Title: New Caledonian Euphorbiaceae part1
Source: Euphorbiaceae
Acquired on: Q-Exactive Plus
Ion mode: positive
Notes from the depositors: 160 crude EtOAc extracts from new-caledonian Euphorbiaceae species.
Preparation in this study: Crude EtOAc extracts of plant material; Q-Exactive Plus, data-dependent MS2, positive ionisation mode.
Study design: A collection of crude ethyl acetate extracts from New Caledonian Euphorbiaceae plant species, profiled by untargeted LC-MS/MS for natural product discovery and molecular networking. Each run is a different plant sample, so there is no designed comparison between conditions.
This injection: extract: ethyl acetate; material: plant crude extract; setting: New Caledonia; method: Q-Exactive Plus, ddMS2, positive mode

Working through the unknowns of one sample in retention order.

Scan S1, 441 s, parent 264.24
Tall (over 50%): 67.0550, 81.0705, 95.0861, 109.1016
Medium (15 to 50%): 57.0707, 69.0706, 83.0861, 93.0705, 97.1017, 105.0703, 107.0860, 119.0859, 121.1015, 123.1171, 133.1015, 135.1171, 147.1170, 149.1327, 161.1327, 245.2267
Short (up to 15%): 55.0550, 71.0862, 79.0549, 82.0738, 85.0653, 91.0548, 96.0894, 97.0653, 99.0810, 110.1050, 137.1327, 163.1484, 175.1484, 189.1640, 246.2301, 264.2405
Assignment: Ion formula C18H31O+; adduct and structure open. The selected precursor is its M+1 isotope peak.

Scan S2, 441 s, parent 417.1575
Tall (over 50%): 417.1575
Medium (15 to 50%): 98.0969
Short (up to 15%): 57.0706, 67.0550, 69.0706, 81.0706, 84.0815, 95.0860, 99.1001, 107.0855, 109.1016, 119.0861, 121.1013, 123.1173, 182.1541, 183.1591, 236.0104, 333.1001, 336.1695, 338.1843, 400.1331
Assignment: Low-mass fragments fit 121.1013 C9H13+, 98.0969 C6H12N+, 95.0860 C7H11+. Formula: undetermined. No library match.

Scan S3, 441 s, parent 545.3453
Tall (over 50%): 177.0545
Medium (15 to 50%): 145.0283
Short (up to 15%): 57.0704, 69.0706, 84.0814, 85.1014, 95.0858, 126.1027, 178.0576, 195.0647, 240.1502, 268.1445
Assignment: Low-mass fragments fit 57.0704 C4H9+. Formula: undetermined. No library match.
